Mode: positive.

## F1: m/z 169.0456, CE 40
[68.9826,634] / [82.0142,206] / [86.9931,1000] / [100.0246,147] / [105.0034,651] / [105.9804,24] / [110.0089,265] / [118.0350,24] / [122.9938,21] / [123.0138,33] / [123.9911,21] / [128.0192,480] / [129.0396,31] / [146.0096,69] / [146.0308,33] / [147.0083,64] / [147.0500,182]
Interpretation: Probably not a sample metabolite as such: magnesium adduct ion, MgC5H9N2O3+. Eluted at 7.5 min.

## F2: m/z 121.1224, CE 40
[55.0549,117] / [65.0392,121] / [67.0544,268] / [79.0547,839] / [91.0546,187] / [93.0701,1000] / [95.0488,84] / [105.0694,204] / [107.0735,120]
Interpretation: No formula scored well. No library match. Eluted at 7.5 min.

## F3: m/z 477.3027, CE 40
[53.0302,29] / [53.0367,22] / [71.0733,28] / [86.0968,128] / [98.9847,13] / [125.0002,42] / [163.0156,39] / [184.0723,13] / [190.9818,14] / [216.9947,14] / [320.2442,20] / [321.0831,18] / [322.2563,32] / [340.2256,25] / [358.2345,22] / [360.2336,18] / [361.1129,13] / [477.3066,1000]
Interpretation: Small ions: 86.0968 C5H12N+. No formula scored well. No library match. Eluted at 7.5 min.

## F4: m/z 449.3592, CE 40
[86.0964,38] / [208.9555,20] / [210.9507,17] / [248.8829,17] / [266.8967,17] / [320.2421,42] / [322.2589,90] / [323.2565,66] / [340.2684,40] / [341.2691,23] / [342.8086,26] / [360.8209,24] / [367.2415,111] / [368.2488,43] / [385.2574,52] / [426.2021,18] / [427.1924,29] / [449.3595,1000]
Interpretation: Small ions: 86.0964 C5H12N+. Commonly read as 86.0964 (leucine or isoleucine immonium), though other structures fit. No formula scored well. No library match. Eluted at 7.5 min.

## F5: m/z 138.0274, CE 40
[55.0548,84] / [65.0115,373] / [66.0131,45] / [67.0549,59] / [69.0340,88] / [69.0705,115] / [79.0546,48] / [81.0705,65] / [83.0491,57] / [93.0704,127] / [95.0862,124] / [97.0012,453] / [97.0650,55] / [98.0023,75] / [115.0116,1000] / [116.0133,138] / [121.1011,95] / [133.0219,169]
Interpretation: Probably not a sample metabolite as such: magnesium adduct ion, MgC4H6N2O2+. Eluted at 7.5 min.

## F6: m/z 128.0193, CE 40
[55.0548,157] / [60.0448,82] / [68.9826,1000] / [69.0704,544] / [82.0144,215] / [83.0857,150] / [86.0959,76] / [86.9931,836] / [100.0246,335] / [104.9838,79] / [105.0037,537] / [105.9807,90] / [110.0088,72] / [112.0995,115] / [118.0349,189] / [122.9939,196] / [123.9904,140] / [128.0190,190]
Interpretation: Probably not a sample metabolite as such: magnesium adduct ion, MgC3H6NO3+. Eluted at 7.5 min.

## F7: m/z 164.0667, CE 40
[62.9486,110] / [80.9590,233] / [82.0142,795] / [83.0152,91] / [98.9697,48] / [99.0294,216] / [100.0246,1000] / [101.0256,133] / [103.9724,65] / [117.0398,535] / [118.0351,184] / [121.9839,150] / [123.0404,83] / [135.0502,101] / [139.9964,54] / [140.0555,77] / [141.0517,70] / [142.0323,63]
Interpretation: Probably not a sample metabolite as such: magnesium adduct ion, MgC6H10N3O+. Eluted at 7.5 min.

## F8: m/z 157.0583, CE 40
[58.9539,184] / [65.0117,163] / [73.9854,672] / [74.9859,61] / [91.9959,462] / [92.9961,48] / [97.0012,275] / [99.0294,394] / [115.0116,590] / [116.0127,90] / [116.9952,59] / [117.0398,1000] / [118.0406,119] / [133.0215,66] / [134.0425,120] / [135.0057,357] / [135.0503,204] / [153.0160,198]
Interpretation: Probably not a sample metabolite as such: magnesium adduct ion, MgC5H11NO3+. Eluted at 7.5 min.

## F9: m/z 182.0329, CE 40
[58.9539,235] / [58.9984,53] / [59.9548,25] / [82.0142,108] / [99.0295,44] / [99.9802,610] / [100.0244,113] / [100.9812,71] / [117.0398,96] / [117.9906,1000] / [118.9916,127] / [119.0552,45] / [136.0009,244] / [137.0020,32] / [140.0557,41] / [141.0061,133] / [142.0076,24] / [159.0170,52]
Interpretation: Probably not a sample metabolite as such: magnesium adduct ion, MgC6H9N3Cl+. Eluted at 7.5 min.

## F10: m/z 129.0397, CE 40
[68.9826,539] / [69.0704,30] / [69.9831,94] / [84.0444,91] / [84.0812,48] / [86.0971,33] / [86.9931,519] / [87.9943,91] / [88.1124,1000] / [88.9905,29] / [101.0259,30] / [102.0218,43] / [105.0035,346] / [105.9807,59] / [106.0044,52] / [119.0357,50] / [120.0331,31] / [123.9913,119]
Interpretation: Probably not a sample metabolite as such: magnesium adduct ion, MgC4H9O3+. Eluted at 7.5 min.

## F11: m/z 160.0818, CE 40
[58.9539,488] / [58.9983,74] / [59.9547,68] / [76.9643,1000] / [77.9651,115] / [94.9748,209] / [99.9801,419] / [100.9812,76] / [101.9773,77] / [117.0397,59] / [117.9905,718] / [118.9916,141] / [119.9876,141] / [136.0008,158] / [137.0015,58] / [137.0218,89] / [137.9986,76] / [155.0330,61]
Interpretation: Probably not a sample metabolite as such: magnesium adduct ion, MgC5H14NO3+. The spectrum may be mixed. Eluted at 7.5 min.

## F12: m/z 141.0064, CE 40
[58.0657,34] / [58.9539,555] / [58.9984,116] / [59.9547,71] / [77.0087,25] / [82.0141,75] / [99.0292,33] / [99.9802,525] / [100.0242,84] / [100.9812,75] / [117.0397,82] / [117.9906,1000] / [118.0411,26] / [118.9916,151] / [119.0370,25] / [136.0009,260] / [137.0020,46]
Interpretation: Probably not a sample metabolite as such: magnesium adduct ion, MgC4H6N2Cl+. Eluted at 7.5 min.

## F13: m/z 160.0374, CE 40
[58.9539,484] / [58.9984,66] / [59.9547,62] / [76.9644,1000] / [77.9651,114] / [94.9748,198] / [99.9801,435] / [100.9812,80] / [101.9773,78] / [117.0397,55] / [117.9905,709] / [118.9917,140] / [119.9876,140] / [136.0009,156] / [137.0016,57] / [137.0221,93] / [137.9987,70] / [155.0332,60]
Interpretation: Probably not a sample metabolite as such: magnesium adduct ion, MgC5H11NOCl+. Eluted at 7.5 min.

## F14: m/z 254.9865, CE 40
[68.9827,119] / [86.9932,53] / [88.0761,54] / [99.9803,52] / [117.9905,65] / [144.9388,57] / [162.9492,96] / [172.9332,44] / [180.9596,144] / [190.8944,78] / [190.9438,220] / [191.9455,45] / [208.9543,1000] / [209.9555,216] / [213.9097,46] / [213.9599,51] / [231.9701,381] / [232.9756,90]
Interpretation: Likely inorganic or metal-containing ion. Eluted at 7.5 min.

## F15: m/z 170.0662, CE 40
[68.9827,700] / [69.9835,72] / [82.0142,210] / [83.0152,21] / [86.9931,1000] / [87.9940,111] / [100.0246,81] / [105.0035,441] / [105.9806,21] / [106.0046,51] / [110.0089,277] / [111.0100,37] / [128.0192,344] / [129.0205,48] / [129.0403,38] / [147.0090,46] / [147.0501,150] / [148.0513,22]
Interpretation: Probably not a sample metabolite as such: magnesium adduct ion, MgC6H12NO3+. Eluted at 7.5 min.

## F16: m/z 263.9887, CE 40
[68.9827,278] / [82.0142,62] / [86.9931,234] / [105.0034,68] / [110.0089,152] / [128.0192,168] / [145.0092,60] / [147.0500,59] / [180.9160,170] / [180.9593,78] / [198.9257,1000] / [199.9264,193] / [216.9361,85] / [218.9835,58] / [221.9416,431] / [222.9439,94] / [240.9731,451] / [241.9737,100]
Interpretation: Likely inorganic or metal-containing ion. Eluted at 7.5 min.

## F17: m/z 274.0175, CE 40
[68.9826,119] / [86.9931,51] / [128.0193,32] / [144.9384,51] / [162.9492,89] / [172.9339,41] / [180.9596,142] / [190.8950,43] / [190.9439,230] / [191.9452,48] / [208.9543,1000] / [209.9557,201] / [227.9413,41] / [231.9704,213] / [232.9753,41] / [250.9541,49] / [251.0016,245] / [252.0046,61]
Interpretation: Likely inorganic or metal-containing ion. Eluted at 7.5 min.

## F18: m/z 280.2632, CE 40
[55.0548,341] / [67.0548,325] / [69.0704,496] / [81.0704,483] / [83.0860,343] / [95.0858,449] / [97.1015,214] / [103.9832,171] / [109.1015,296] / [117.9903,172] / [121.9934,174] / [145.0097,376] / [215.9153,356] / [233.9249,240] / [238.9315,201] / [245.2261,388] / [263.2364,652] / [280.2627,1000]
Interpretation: A weak lead: FA 18:2 amide, C18H33NO, [M+H]+. Eluted at 7.5 min.
Annotated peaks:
280.2627 C18H34NO+ precursor
263.2364 C18H31O+ (NH3 lost)
245.2261 C18H29+ (H2O + NH3 lost)
109.1015 C8H13+
97.1015 C7H13+
95.0858 C7H11+
83.0860 C6H11+
81.0704 C6H9+
69.0704 C5H9+
67.0548 C5H7+
55.0548 C4H7+

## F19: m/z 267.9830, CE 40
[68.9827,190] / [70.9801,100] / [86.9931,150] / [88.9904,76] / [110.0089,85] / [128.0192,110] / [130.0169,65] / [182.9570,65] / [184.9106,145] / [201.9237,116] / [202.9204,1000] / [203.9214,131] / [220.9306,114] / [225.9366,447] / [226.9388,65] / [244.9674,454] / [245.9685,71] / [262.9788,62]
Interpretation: Likely inorganic or metal-containing ion. Eluted at 7.5 min.

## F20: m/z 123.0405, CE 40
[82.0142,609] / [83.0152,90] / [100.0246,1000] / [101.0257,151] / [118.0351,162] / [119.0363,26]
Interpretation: Probably not a sample metabolite as such: magnesium adduct ion, MgC4H7N2O+. Eluted at 7.5 min.

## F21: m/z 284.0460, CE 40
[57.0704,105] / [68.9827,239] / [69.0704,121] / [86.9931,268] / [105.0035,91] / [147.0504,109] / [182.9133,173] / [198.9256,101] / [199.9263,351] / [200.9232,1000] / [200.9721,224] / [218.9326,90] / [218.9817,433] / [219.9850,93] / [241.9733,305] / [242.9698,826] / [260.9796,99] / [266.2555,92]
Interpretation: Likely inorganic or metal-containing ion. The spectrum may be mixed. Eluted at 7.6 min.

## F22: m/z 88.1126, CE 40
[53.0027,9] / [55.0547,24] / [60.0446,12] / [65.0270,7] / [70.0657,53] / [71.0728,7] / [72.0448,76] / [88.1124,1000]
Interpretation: No formula scored well. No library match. Eluted at 7.6 min.

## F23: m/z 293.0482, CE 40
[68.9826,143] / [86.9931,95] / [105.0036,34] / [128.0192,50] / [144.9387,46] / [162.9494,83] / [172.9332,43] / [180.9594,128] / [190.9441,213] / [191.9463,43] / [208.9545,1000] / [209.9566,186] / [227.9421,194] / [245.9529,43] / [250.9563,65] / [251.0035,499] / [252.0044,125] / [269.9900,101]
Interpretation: Likely inorganic or metal-containing ion. Eluted at 7.6 min.

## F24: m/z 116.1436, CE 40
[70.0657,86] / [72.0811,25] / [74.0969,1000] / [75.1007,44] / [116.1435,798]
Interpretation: Likely formula C7H17N ([M+H]+, ion C7H18N+). Likely class: Organonitrogen compounds. Eluted at 7.6 min.
Annotated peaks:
116.1435 C7H18N+ precursor
74.0969 C4H12N+ (C3H6 lost)
Structure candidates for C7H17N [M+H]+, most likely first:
Butylisopropylamine, CCCCNC(C)C: 0.17
methanidyl(dipropyl)azanium, [CH2-][NH+](CCC)CCC: 0.03
none of these: 0.80

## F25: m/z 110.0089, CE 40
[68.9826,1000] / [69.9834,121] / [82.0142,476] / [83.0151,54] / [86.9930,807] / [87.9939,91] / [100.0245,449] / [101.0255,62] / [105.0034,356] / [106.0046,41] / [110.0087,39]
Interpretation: Probably not a sample metabolite as such: magnesium adduct ion, MgC3H4NO2+. Eluted at 7.6 min.

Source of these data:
Organism or sample type: Homo sapiens
MS platform: Thermo Q Exactive HF-X Orbitrap
Study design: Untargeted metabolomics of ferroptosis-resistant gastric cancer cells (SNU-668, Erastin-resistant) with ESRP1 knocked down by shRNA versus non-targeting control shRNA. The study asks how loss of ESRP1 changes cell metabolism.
Material: gastric cancer cells
Method: positive ion mode
Genotype: ESRP1 knockdown (shRNA)
Strain: SNU-668 Erastin-resistant
This injection: treatment: Knockout
Dataset: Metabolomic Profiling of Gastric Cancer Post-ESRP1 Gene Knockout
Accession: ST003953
